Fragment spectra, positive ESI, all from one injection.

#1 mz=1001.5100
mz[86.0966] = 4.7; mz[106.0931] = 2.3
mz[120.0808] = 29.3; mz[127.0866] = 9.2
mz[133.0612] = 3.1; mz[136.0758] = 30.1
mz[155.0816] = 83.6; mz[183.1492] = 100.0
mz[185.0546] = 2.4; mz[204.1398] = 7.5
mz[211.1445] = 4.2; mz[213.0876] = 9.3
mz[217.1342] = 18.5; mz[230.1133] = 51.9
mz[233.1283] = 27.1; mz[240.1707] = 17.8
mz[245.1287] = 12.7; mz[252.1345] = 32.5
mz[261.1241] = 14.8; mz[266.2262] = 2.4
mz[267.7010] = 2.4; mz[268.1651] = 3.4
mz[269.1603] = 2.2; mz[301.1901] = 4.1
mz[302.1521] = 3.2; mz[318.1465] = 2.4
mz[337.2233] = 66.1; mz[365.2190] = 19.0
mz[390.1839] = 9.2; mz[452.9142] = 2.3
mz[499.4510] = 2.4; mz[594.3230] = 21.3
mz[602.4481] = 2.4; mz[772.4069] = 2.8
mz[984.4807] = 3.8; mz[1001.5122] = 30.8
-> [M+H]+ of C50H68N10O12; a weak lead is CCC(C)C(NC(=O)C1CCCN1C(=O)CNC(=O)C1CCCN1C(=O)C(Cc1ccccc1)NC(=O)C1CCCN1C(=O)C(N)Cc1ccc(O)cc1)C(=O)N1CCCC1C(=O)NC(CC(N)=O)C(=O)O or something close to it. Observed at 2.8 min.
Ranked candidates for C50H68N10O12 [M+H]+: CCC(C)C(NC(=O)C1CCCN1C(=O)CNC(=O)C1CCCN1C(=O)C(Cc1ccccc1)NC(=O)C1CCCN1C(=O)C(N)Cc1ccc(O)cc1)C(=O)N1CCCC1C(=O)NC(CC(N)=O)C(=O)O 39%; something else 61%

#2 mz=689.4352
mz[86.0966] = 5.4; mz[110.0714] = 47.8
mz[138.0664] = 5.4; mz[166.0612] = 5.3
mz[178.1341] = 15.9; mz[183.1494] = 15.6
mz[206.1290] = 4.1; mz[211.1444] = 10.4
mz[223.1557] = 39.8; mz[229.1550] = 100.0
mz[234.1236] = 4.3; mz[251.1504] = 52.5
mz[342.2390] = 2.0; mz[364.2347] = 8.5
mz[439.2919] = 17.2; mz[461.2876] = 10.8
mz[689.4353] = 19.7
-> [M+H]+ of C34H56N8O7; a weak lead is CC(C)CC(N)C(=O)NC(Cc1cnc[nH]1)C(=O)NC(CC(C)C)C(=O)N1CCCC1C(=O)NC(CC(C)C)C(=O)N1CCCC1C(=O)O or something close to it. Class: Polypeptides. Observed at 2.8 min.
Ranked candidates for C34H56N8O7 [M+H]+: CC(C)CC(N)C(=O)NC(Cc1cnc[nH]1)C(=O)NC(CC(C)C)C(=O)N1CCCC1C(=O)NC(CC(C)C)C(=O)N1CCCC1C(=O)O 37%; something else 63%

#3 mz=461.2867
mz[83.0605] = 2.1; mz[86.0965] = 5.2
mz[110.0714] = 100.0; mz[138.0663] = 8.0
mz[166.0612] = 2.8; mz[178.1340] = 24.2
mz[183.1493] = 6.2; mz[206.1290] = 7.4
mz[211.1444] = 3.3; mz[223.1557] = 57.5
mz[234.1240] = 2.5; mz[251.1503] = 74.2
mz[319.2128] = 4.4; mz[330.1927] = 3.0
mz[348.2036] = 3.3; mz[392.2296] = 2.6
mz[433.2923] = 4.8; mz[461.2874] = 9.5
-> By mass alone: 138.0663 C6H8N3O+, 110.0714 C5H8N3+, 86.0965 C5H12N+. Possible markers: 110.0714 (histidine immonium). Observed at 2.8 min.

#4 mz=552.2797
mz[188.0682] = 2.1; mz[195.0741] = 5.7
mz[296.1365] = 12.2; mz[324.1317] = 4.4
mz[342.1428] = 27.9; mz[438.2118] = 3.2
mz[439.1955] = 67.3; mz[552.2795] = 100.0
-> [M+Na]+ of C27H39N5O6; a weak lead is CC(C)CC(NC(=O)C1CCCN1C(=O)C(Cc1ccccc1)NC(=O)C1CCCN1C(=O)CN)C(=O)O or something close to it. Class: Polypeptides. Observed at 2.8 min.
Ranked candidates for C27H39N5O6 [M+Na]+: CCC(C)C(NC(=O)C1CCCN1C(=O)C(Cc1ccccc1)NC(=O)C1CCCN1C(=O)CN)C(=O)O 30%; CC(C)CC(NC(=O)C1CCCN1C(=O)C(Cc1ccccc1)NC(=O)C1CCCN1C(=O)CN)C(=O)O 19%; something else 51%

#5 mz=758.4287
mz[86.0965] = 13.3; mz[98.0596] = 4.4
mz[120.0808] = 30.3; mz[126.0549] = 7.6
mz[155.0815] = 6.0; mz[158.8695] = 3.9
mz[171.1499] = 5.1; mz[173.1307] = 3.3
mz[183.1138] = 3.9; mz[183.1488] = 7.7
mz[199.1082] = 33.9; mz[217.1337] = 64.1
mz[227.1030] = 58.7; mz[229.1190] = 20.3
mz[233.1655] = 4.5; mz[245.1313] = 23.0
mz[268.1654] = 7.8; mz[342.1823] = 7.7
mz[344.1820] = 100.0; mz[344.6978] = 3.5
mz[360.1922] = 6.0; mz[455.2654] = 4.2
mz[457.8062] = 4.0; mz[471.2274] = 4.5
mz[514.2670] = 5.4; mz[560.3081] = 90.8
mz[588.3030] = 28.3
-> By mass alone: 171.1499 C9H19N2O+, 155.0815 C7H11N2O2+, 126.0549 C6H8NO2+, 120.0808 C8H10N+, 86.0965 C5H12N+. Possible markers: 120.0808 (phenylalanine immonium). Observed at 2.9 min.

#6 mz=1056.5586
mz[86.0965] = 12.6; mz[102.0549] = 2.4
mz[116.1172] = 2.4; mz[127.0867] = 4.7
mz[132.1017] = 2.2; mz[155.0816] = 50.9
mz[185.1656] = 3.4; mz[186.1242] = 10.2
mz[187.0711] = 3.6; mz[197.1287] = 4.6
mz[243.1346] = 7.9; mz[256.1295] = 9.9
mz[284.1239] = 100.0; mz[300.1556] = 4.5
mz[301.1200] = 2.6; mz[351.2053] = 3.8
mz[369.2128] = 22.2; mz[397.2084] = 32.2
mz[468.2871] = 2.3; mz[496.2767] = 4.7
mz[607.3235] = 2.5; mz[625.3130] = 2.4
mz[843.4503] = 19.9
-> By mass alone: 155.0816 C7H11N2O2+, 86.0965 C5H12N+. Observed at 2.8 min.

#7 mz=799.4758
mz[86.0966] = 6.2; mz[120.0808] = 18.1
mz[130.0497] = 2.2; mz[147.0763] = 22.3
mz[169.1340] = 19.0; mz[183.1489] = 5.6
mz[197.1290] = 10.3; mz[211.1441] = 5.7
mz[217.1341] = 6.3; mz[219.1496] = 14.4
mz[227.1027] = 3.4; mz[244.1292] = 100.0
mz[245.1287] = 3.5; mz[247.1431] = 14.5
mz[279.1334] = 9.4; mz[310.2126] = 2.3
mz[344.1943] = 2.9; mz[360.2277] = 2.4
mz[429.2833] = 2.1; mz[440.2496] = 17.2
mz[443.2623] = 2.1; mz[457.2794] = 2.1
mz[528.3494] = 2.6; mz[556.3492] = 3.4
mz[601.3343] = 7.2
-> Best ion formula, uncertain: C40H63N8O9+. This scan alone may not settle the call. Observed at 2.9 min.

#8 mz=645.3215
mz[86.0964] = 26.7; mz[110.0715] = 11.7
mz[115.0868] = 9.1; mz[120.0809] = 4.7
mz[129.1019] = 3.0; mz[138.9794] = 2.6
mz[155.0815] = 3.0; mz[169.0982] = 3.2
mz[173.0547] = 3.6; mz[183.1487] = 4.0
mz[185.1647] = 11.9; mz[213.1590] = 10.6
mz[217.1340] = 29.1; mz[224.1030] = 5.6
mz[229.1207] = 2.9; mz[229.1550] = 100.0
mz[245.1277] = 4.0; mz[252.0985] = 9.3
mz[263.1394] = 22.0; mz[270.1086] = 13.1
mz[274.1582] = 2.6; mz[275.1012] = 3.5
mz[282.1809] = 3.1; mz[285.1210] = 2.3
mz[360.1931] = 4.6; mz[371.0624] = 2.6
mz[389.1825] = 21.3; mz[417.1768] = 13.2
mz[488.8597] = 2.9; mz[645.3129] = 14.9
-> By mass alone: 115.0868 C5H11N2O+, 110.0715 C5H8N3+, 86.0964 C5H12N+. Possible markers: 86.0964 (leucine or isoleucine immonium). Observed at 2.9 min.

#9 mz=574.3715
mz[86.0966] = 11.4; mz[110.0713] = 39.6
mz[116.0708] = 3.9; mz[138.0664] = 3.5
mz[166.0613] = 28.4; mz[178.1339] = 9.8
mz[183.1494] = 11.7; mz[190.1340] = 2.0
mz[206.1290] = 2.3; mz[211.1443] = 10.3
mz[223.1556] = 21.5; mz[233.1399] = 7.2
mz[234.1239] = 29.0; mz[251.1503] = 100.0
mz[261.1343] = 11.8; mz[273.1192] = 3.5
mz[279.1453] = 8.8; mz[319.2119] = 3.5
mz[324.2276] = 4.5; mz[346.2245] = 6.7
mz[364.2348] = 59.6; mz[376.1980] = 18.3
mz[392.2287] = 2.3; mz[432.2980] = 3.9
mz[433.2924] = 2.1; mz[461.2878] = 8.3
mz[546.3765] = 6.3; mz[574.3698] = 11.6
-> Likely formula C29H47N7O5 ([M+H]+, ion C29H48N7O5+). Class: Carboxylic acids and derivatives. Observed at 2.8 min.

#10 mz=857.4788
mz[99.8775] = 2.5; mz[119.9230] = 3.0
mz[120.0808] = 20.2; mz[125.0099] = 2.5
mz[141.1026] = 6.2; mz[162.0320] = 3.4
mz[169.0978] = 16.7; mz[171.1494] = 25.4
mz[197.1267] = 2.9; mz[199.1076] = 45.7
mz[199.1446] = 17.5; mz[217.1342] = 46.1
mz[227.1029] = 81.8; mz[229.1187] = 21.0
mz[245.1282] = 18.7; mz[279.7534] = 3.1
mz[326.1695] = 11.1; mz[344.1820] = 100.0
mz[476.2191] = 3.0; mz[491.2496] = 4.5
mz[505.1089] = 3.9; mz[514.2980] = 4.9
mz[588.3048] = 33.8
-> Best ion formula, uncertain: C42H65N8O11+. Observed at 2.9 min.
Ranked candidates for C42H64N8O11 [M+H]+: CC(NC(=O)C(NC(=O)C(N)C(C)C)C(C)C)C(=O)N1CCCC1C(=O)NC(Cc1ccccc1)C(=O)N1CCCC1C(=O)NC(CCC(=O)O)C(=O)NC(C(=O)O)C(C)C (in silico) 11%; something else 89%

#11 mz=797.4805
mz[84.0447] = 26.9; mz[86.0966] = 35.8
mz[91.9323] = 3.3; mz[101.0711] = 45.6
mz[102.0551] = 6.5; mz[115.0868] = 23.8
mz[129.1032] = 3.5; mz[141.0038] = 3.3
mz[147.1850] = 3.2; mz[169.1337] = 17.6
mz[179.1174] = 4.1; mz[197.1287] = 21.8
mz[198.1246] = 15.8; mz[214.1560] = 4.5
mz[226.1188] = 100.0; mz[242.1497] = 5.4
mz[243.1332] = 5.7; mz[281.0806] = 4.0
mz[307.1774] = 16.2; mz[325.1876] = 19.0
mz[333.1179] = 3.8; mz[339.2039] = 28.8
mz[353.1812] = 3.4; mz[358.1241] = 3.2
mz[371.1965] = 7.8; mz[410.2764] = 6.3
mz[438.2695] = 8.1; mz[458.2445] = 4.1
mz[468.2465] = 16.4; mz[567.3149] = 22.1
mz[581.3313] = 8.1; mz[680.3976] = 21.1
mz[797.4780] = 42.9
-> Best ion formula, uncertain: C37H65N8O11+. Observed at 2.8 min.

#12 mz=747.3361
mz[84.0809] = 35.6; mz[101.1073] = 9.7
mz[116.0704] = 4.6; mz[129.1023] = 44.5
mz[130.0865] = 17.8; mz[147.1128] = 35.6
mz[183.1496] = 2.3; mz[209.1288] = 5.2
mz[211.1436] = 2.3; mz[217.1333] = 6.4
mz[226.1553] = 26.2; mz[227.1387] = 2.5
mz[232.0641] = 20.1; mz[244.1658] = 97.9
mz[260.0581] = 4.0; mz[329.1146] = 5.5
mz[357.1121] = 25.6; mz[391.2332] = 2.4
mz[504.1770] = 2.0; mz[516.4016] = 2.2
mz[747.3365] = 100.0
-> By mass alone: 147.1128 C6H15N2O2+, 130.0865 C6H12NO2+, 129.1023 C6H13N2O+, 101.1073 C5H13N2+, 84.0809 C5H10N+. Possible markers: 84.0809 (lysine or pipecolate immonium). Observed at 2.8 min.

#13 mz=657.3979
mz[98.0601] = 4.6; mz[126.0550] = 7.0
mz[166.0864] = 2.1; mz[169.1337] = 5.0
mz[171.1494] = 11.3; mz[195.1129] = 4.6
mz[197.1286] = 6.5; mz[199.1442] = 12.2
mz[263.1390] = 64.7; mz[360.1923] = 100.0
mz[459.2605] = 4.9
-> [M+H]+ of C34H52N6O7; probably CC(C)C(N)C(=O)NC(C(=O)NC(C(=O)N1CCCC1C(=O)N1CCCC1C(=O)NC(Cc1ccccc1)C(=O)O)C(C)C)C(C)C or a near isomer. Class: Polypeptides. Observed at 2.9 min.
Ranked candidates for C34H52N6O7 [M+H]+: CC(C)C(N)C(=O)NC(C(=O)NC(C(=O)N1CCCC1C(=O)N1CCCC1C(=O)NC(Cc1ccccc1)C(=O)O)C(C)C)C(C)C 72%; something else 28%

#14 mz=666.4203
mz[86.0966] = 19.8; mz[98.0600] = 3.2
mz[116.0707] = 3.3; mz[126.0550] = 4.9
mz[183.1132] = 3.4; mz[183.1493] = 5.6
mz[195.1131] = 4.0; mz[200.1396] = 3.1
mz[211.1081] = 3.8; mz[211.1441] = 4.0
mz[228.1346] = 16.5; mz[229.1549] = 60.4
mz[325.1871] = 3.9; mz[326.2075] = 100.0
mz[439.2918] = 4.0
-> Likely formula C32H55N7O8 ([M+H]+, ion C32H56N7O8+). Class: Polypeptides. Observed at 2.9 min.

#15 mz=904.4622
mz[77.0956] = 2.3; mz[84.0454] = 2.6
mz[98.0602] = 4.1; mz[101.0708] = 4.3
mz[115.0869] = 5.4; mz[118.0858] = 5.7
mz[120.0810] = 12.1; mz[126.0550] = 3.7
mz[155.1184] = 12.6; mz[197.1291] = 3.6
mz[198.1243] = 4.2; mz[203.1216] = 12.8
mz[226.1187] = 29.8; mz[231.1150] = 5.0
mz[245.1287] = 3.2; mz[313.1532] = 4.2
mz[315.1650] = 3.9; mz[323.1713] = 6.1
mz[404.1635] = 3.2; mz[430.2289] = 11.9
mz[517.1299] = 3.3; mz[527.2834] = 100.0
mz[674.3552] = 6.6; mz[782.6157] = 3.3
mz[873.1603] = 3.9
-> Likely formula C42H65N9O11S ([M+H]+, ion C42H66N9O11S+). Observed at 2.8 min.
Ranked candidates for C42H65N9O11S [M+H]+: CSCCC(NC(=O)C(N)C(C)C)C(=O)NC(Cc1ccccc1)C(=O)N1CCCC1C(=O)N1CCCC1C(=O)NC(CCC(N)=O)C(=O)NC(CO)C(=O)NC(C(=O)O)C(C)C (in silico) 10%; CSCCC(N)C(=O)NC(C(=O)NC(Cc1ccccc1)C(=O)N1CCCC1C(=O)N1CCCC1C(=O)NC(CCC(N)=O)C(=O)NC(CO)C(=O)NC(C(=O)O)C(C)C)C(C)C (in silico) 3%; something else 87%

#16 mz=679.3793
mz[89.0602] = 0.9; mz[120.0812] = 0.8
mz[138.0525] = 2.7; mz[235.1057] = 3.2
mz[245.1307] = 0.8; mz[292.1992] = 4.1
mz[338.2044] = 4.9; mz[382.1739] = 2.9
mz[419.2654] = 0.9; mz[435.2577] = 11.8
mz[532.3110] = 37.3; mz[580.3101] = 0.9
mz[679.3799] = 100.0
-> [M+Na]+ of C34H52N6O7; probably CC(C)C(N)C(=O)NC(C(=O)NC(C(=O)N1CCCC1C(=O)N1CCCC1C(=O)NC(Cc1ccccc1)C(=O)O)C(C)C)C(C)C or a near isomer. Class: Polypeptides. Observed at 2.9 min.
Ranked candidates for C34H52N6O7 [M+Na]+: CC(C)C(N)C(=O)NC(C(=O)NC(C(=O)N1CCCC1C(=O)N1CCCC1C(=O)NC(Cc1ccccc1)C(=O)O)C(C)C)C(C)C 76%; something else 24%

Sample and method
Organism or sample type: Bacillus subtilis
Acquired on: Q Exactive
Study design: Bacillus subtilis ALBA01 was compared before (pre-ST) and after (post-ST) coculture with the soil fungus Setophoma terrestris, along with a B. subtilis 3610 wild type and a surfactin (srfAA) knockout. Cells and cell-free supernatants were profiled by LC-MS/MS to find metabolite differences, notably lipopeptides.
Sample metadata: medium: LB
Data set: Bacilus subtilis fungus interaction II
